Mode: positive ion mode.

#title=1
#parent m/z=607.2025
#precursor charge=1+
107.0503(1000) [C7H7O+] / 165.0200(219) [C8H5O4+] / 177.0205(245) [C9H5O4+] /
195.0311(289) [C9H7O5+] / 213.0934(305) [C14H13O2+] / 255.0670(99) [C15H11O4+] /
301.0725(171) [C16H13O6+] / 313.0749(208) / 395.1154(135) [C22H19O7+] /
407.1158(334) [C23H19O7+]
//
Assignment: Ion C36H31O9+, likely [M+H]+ of C36H30O9; structure open. (p = 0.82). Observed at 381 s.

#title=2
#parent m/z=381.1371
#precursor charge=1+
79.0549(28) / 107.0502(1000) [C7H7O+] / 139.0402(167) [C7H7O3+] /
163.0405(196) [C9H7O3+] / 165.0199(29) / 169.0509(30) /
181.0512(341) [C9H9O4+] / 193.0516(35) / 275.0941(115) [C15H15O5+ (loss of C7H6O)] /
287.0939(351) [C16H15O5+ (loss of C6H6O)]
//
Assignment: Ion C22H21O6+, likely [M+H]+ of C22H20O6; structure open. This scan alone may not settle the call. (p = 0.89). Observed at 374 s.
Candidates for C22H20O6 [M+H]+, with the chance of each: O=C(CCc1ccc(O)cc1)c1c(O)cc(O)c(Cc2ccccc2O)c1O (in silico): 0.14; CC(=O)c1c(O)c(Cc2ccccc2O)c(O)c(Cc2ccccc2O)c1O: 0.03; none of these: 0.83

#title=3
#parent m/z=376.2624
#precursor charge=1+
57.0706(367) [C4H9+] / 126.0560(32) [C6H8NO2+] / 209.1305(76) [C11H17N2O2+ (loss of C10H17NO)] /
218.1311(27) / 219.1143(24) [C12H15N2O2+ (loss of C9H19NO)] / 275.1786(57) [C16H23N2O2+ (loss of C5H11NO)] /
292.2050(79) / 293.1876(58) / 302.1895(155) [C17H24N3O2+ (loss of C4H10O)] /
376.2624(1000) [precursor]
//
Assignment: Likely CC(C)(C)C(=O)Nc1cc(NC(=O)C(C)(C)C)cc(NC(=O)C(C)(C)C)c1 (C21H33N3O3, [M+H]+). (p = 0.75). Observed at 394 s.
Candidates for C21H33N3O3 [M+H]+, with the chance of each: CC(C)(C)C(=O)Nc1cc(NC(=O)C(C)(C)C)cc(NC(=O)C(C)(C)C)c1: 0.75; none of these: 0.25

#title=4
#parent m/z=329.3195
57.0707(105) [C4H9+] / 67.0550(41) [C5H7+] / 71.0862(94) [C5H11+] /
85.1018(55) [C6H13+] / 95.0865(57) [C7H11+] / 98.9851(539) /
109.1024(60) [C8H13+] / 174.9935(62) / 268.2658(1000) [C17H34NO+ (loss of C2H7NO)] /
329.3188(251) [precursor]
//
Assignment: Tentatively N,N-dimethyl-3-(tetradecanoylamino)propan-1-amine oxide, CCCCCCCCCCCCCC(=O)NCCC[N+](C)(C)[O-] or a related isomer (C19H40N2O2, [M+H]+). This scan alone may not settle the call. (p = 0.57). Observed at 393 s.
Candidates for C19H40N2O2 [M+H]+, with the chance of each: N,N-dimethyl-3-(tetradecanoylamino)propan-1-amine oxide, CCCCCCCCCCCCCC(=O)NCCC[N+](C)(C)[O-]: 0.57; none of these: 0.43

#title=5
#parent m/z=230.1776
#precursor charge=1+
57.0707(1000) [C4H9+ (loss of C8H15NO3)] / 58.0659(35) / 69.0705(46) [C5H9+ (loss of C7H15NO3)] /
99.0813(111) [C6H11O+ (loss of C6H13NO2)] / 111.0813(33) / 120.9660(49) /
121.9738(41) / 141.0924(193) [C8H13O2+ (loss of C4H11NO)] / 195.1405(39) /
213.1503(276) [C12H21O3+ (loss of NH3)]
//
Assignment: Ion C12H24NO3+, likely [M+NH4]+ of C12H20O3; structure open. This scan alone may not settle the call. (p = 0.82). Observed at 380 s.

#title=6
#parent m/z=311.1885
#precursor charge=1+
57.0706(323) [C4H9+] / 111.0454(223) [C6H7O2+] / 153.0562(137) [C8H9O3+ (loss of C9H18O2)] /
191.1083(126) [C12H15O2+ (loss of C5H12O3)] / 209.1191(1000) [C12H17O3+ (loss of C5H10O2)] / 237.1140(823) [C13H17O4+ (loss of C4H10O)] /
255.1247(254) [C13H19O5+ (loss of C4H8)] / 293.1771(188) [C17H25O4+ (loss of H2O)] / 293.2137(181) /
311.1877(195) [precursor]
//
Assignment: Ion C17H27O5+, likely [M+H]+ of C17H26O5; structure open. (p = 0.87). Observed at 392 s.

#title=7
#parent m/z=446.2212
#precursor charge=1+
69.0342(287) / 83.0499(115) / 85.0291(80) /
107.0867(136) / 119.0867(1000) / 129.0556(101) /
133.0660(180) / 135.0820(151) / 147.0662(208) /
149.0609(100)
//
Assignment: Fragments with one fitting formula: 107.0867 C8H11+, 85.0291 C4H5O2+. Candidate ion formulas, none certain: C21H36NO7S+, score 0.46; C24H32NO7+, score 0.11. Observed at 375 s.

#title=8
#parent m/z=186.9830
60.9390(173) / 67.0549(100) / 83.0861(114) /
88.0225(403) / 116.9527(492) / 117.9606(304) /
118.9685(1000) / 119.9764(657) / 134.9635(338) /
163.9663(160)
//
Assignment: Reads as inorganic or metal-containing ion. (p = 0.80). Observed at 390 s.

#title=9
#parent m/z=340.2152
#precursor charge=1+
57.0706(1000) [C4H9+] / 121.1027(196) [C9H13+] / 133.1026(234) [C10H13+] /
147.1181(156) [C11H15+ (loss of C7H15NO5)] / 161.0974(172) [C11H13O+ (loss of C7H17NO4)] / 211.1349(169) [C12H19O3+ (loss of C6H11NO2)] /
249.1866(150) [C16H25O2+ (loss of C2H5NO3)] / 267.1982(449) [C16H27O3+ (loss of C2H3NO2)] / 277.1826(204) [C17H25O3+ (loss of CH5NO2)] /
295.1930(506) [C17H27O4+ (loss of CH3NO)]
//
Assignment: Ion formula C18H30NO5+; adduct and structure open. This scan alone may not settle the call. (p = 0.96). Observed at 391 s.

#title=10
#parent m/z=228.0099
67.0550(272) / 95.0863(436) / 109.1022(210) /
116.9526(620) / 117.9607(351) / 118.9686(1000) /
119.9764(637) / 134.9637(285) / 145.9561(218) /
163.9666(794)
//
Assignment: Reads as inorganic or metal-containing ion. (p = 0.80). Observed at 384 s.

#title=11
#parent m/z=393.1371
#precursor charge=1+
107.0502(195) [C7H7O+] / 121.0296(65) [C7H5O2+] / 147.0454(130) [C9H7O2+] /
149.0247(131) [C8H5O3+] / 167.0354(214) [C8H7O4+] / 179.0355(1000) [C9H7O4+] /
197.0463(258) [C9H9O5+ (loss of C14H12O)] / 287.0938(475) [C16H15O5+ (loss of C7H6O)] / 299.0940(705) [C17H15O5+ (loss of C6H6O)] /
376.2625(165)
//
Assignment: Ion C23H21O6+, likely [M+H]+ of C23H20O6; structure open. This scan alone may not settle the call. (p = 0.89). Observed at 396 s.
Candidates for C23H20O6 [M+H]+, with the chance of each: COc1cc(O)c(Cc2ccccc2O)c(O)c1C(=O)C=Cc1ccc(O)cc1: 0.13; none of these: 0.87

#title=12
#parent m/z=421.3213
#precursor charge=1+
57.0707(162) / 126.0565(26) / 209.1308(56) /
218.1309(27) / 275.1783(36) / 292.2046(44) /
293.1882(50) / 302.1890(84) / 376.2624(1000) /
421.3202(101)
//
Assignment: Precursor loses C2H7N to 376.2624. Fragments with one fitting formula: 57.0707 C4H9+. Observed at 394 s.

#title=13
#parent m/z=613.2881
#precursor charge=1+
126.0232(644) [C2H8NO3S+] / 157.1026(116) [C12H13+] / 199.1496(117) /
209.1341(179) / 319.2445(169) / 337.2547(266) /
462.2715(1000) / 480.2824(549) / 498.2929(420) [C23H48NO6S2+ (loss of C3HNO4)] /
516.3038(172) [C26H46NO7S+ (loss of H3NO3S)]
//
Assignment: Tentatively 3-Sulfocholyltaurine, CC(CCC(=O)NCCS(=O)(=O)O)C1CCC2C3C(O)CC4CC(OS(=O)(=O)O)CCC4(C)C3CC(O)C12C or a related isomer (C26H45NO10S2, [M+NH4]+). (p = 0.52). Observed at 397 s.
Candidates for C26H45NO10S2 [M+NH4]+, with the chance of each: 3-Sulfocholyltaurine, CC(CCC(=O)NCCS(=O)(=O)O)C1CCC2C3C(O)CC4CC(OS(=O)(=O)O)CCC4(C)C3CC(O)C12C: 0.26; CC(CCC(=O)NCCS(=O)(=O)O)C1CCC2C3C(OS(=O)(=O)O)CC4CC(O)CCC4(C)C3CC(O)C12C: 0.16; none of these: 0.58

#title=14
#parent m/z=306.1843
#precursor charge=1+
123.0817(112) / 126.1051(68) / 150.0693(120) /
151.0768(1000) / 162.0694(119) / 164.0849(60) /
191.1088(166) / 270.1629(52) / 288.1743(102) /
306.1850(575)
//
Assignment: Precursor loses H2O to 288.1743. Candidate ion formulas, none certain: C15H29ClNO3+, score 0.11. Observed at 387 s.

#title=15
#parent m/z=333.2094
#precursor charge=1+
67.0550(168) [C5H7+] / 69.0705(163) [C5H9+] / 109.1022(158) [C8H13+] /
121.1023(161) [C9H13+] / 165.0925(1000) [C10H13O2+ (loss of C10H16O2)] / 203.1086(569) [C13H15O2+ (loss of C7H14O2)] /
205.1246(161) [C13H17O2+ (loss of C7H12O2)] / 297.1880(261) [C20H25O2+ (loss of 2 H2O)] / 315.1991(366) [C20H27O3+ (loss of H2O)] /
333.2076(383) [precursor]
//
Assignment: Ion formula C20H29O4+; adduct and structure open. This scan alone may not settle the call. (p = 0.93). Observed at 387 s.

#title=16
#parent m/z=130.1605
57.0706(89) [C4H9+ (loss of C4H11N)] / 74.0243(63) / 74.0972(131) [C4H12N+ (loss of C4H8)] /
77.9995(62) / 84.0817(43) / 87.0049(453) /
88.1129(483) [C5H14N+ (loss of C3H6)] / 96.0105(38) / 113.9644(70) /
130.1603(1000) [precursor]
//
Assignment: Ion formula C8H20N+; adduct and structure open. This scan alone may not settle the call. (p = 0.98). Observed at 394 s.

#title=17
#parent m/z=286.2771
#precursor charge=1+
55.0550(116) [C4H7+] / 56.0502(158) [C3H6N+] / 57.0707(73) [C4H9+] /
67.0550(94) [C5H7+] / 69.0706(101) [C5H9+] / 81.0706(91) [C6H9+] /
83.0863(78) [C6H11+] / 238.2551(120) [C16H32N+ (loss of CH4O2)] / 250.2555(77) [C17H32N+ (loss of 2 H2O)] /
268.2659(1000) [C17H34NO+ (loss of H2O)]
//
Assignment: Ion C17H36NO2+, likely [M+H]+ of C17H35NO2; structure open. This scan alone may not settle the call. (p = 0.83). Observed at 389 s.

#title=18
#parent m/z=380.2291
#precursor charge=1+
69.0706(173) [C5H9+] / 75.0270(596) [C3H7S+] / 92.0535(190) [C3H10NS+] /
123.0817(93) [C8H11O+] / 139.1132(119) [C9H15O+] / 151.0767(1000) [C9H11O2+] /
191.1082(300) / 230.1593(416) [C12H24NOS+ (loss of C9H10O2)] / 271.1719(119) /
380.2284(250) [precursor]
//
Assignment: Ion C21H34NO3S+, likely [M+H]+ of C21H33NO3S; structure open. Likely class: Benzopyrans. This scan alone may not settle the call. (p = 0.91). Observed at 393 s.
Candidates for C21H33NO3S [M+H]+, with the chance of each: CSCCNC(=O)C(C)CCCC1(C)CCc2cc(O)c(C)c(C)c2O1 (in silico): 0.19; none of these: 0.81

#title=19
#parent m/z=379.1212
55.0186(22) / 107.0502(247) [C7H7O+] / 141.0197(52) [C6H5O4+] /
147.0448(62) [C9H7O2+] / 153.0197(123) [C7H5O4+] / 165.0198(1000) [C8H5O4+] /
183.0306(248) [C8H7O5+ (loss of C14H12O)] / 191.0359(23) / 273.0780(319) [C15H13O5+ (loss of C7H6O)] /
285.0783(734) [C16H13O5+ (loss of C6H6O)]
//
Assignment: Ion C22H19O6+, likely [M+H]+ of C22H18O6; structure open. This scan alone may not settle the call. (p = 0.89). Observed at 373 s.
Candidates for C22H18O6 [M+H]+, with the chance of each: Phelligrin A, O=C1CC(c2ccc(O)cc2)Oc2cc(O)c(Cc3ccccc3O)c(O)c21: 0.13; O=C1CC(c2ccc(O)cc2)Oc2c(Cc3ccc(O)cc3)c(O)cc(O)c21: 0.04; O=C1CC(c2ccc(O)cc2)Oc2c(Cc3ccccc3O)c(O)cc(O)c21 (in silico): 0.03; none of these: 0.80

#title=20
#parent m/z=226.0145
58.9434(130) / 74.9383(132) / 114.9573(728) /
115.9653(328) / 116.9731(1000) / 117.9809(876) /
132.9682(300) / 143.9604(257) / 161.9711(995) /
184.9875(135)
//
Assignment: Reads as inorganic or metal-containing ion. (p = 0.80). Observed at 374 s.

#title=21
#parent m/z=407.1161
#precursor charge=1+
107.0501(107) [C7H7O+] / 121.0295(82) [C7H5O2+] / 149.0250(49) [C8H5O3+] /
171.0827(42) / 227.0742(54) / 283.0623(308) [C16H11O5+ (loss of C7H8O2)] /
298.0519(77) / 301.0737(343) [C16H13O6+ (loss of C7H6O)] / 313.0735(1000) [C17H13O6+ (loss of C6H6O)] /
407.1152(179) [precursor]
//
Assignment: Ion C23H19O7+, likely [M+H]+ of C23H18O7; structure open. This scan alone may not settle the call. (p = 0.76). Observed at 396 s.

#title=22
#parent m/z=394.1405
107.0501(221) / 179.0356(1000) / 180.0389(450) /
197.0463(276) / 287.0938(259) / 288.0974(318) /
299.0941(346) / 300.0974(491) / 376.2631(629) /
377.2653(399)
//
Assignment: Tentative composition C23H21O6+. What was isolated is the M+1 isotope of that ion. (p = 0.72). Observed at 395 s.

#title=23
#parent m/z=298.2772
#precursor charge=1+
55.0550(138) [C4H7+] / 56.0504(137) [C3H6N+] / 67.0550(113) [C5H7+] /
69.0706(95) [C5H9+] / 79.0549(56) [C6H7+] / 81.0706(82) [C6H9+] /
82.0659(92) [C5H8N+] / 95.0864(120) [C7H11+] / 262.2566(78) /
280.2659(1000) [C18H34NO+ (loss of H2O)]
//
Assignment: Tentative composition C18H36NO2+. This scan alone may not settle the call. (p = 0.80). Observed at 385 s.

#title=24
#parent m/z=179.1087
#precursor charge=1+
57.0343(1000) [C3H5O+ (loss of C8H10O)] / 73.0292(33) / 75.9914(31) /
105.0711(76) [C8H9+ (loss of C3H6O2)] / 109.0667(32) / 121.1023(36) /
133.0662(61) [C9H9O+ (loss of C2H6O)] / 151.0767(227) [C9H11O2+ (loss of C2H4)] / 155.9355(53) /
179.1084(834) [precursor]
//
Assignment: Ion C11H15O2+, likely [M+H]+ of C11H14O2; structure open. This scan alone may not settle the call. (p = 0.82). Observed at 387 s.
Candidates for C11H14O2 [M+H]+, with the chance of each: 1-(4-ethoxyphenyl)propan-1-one, CCOc1ccc(C(=O)CC)cc1: 0.16; 5-phenylvaleric acid, O=C(O)CCCCc1ccccc1: 0.04; none of these: 0.80

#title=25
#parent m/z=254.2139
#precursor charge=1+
67.0549(700) [C5H7+ (loss of C10H21NO2)] / 69.0706(236) [C5H9+ (loss of C10H19NO2)] / 79.0549(250) [C6H7+ (loss of C9H21NO2)] /
81.0707(688) [C6H9+ (loss of C9H19NO2)] / 93.0707(324) [C7H9+ (loss of C8H19NO2)] / 95.0866(1000) [C7H11+ (loss of C8H17NO2)] /
109.1023(594) [C8H13+ (loss of C7H15NO2)] / 121.1029(280) [C9H13+ (loss of C6H15NO2)] / 237.1871(463) [C15H25O2+ (loss of NH3)] /
254.2137(240) [precursor]
//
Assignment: Tentative composition C15H28NO2+. May be an in-source fragment. (p = 0.50). Observed at 386 s.

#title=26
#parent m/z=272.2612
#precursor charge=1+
55.0550(136) [C4H7+] / 56.0503(176) [C3H6N+] / 57.0706(81) [C4H9+] /
67.0549(136) [C5H7+] / 69.0706(120) [C5H9+] / 81.0705(87) [C6H9+ (loss of C10H25NO2)] /
83.0862(97) [C6H11+ (loss of C10H23NO2)] / 95.0863(96) [C7H11+ (loss of C9H23NO2)] / 224.2396(124) [C15H30N+ (loss of CH4O2)] /
254.2500(1000) [C16H32NO+ (loss of H2O)]
//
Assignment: Ion C16H34NO2+, likely [M+H]+ of C16H33NO2; structure open. This scan alone may not settle the call. (p = 0.78). Observed at 375 s.
Candidates for C16H33NO2 [M+H]+, with the chance of each: 3-dehydrohexadecasphinganine, CCCCCCCCCCCCCC(=O)C(N)CO: 0.10; CCCCCCCCCCC1CCC(O)C(CO)N1 (in silico): 0.05; 2-dodecyl-4-(hydroxymethyl)azetidin-3-ol, CCCCCCCCCCCCC1NC(CO)C1O: 0.04; none of these: 0.81

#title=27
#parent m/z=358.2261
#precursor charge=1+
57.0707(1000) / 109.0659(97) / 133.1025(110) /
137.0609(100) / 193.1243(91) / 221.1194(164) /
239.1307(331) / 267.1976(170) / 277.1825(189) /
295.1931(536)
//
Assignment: Fragments with one fitting formula: 57.0707 C4H9+. Candidate ion formulas, none certain: C18H32NO6+, score 0.13. Observed at 380 s.

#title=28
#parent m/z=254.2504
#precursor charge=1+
55.0550(88) [C4H7+ (loss of C12H25NO)] / 56.0502(143) [C3H6N+ (loss of C13H26O)] / 57.0707(68) [C4H9+ (loss of C12H23NO)] /
69.0707(81) [C5H9+ (loss of C11H23NO)] / 81.0706(112) [C6H9+ (loss of C10H23NO)] / 83.0501(70) [C5H7O+ (loss of C11H25N)] /
95.0868(101) [C7H11+ (loss of C9H21NO)] / 161.8130(71) / 224.2387(129) [C15H30N+ (loss of CH2O)] /
254.2502(1000) [precursor]
//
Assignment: Tentative composition C16H32NO+. (p = 0.80). Observed at 376 s.

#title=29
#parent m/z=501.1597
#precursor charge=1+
107.0502(1000) [C7H7O+] / 109.0293(107) [C6H5O2+] / 151.0404(75) [C8H7O3+] /
165.0199(131) [C8H5O4+] / 177.0199(240) [C9H5O4+] / 195.0307(245) [C9H7O5+] /
271.0633(98) [C15H11O5+] / 313.0731(193) [C17H13O6+ (loss of C12H12O2)] / 395.1146(275) [C22H19O7+ (loss of C7H6O)] /
407.1161(509) [C23H19O7+ (loss of C6H6O)]
//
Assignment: Ion C29H25O8+, likely [M+H]+ of C29H24O8; structure open. This scan alone may not settle the call. (p = 0.81). Observed at 374 s.
Candidates for C29H24O8 [M+H]+, with the chance of each: gericudranin D, O=C1c2c(O)c(Cc3ccc(O)cc3)c(O)c(Cc3ccc(O)cc3)c2OC(c2ccc(O)cc2)C1O: 0.11; none of these: 0.89

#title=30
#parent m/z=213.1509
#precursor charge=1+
57.0707(1000) [C4H9+ (loss of C8H12O3)] / 69.0703(44) [C5H9+ (loss of C7H12O3)] / 70.0661(44) /
83.0860(45) [C6H11+ (loss of C6H10O3)] / 88.0766(195) / 99.0814(117) [C6H11O+ (loss of C6H10O2)] /
109.0660(63) [C7H9O+ (loss of C5H12O2)] / 131.9299(45) / 141.0923(165) [C8H13O2+ (loss of C4H8O)] /
185.1766(48)
//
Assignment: Ion formula C12H21O3+; adduct and structure open. This scan alone may not settle the call. (p = 0.97). Observed at 380 s.

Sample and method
Species: Mus musculus
Mass spectrometer: Q Exactive
Study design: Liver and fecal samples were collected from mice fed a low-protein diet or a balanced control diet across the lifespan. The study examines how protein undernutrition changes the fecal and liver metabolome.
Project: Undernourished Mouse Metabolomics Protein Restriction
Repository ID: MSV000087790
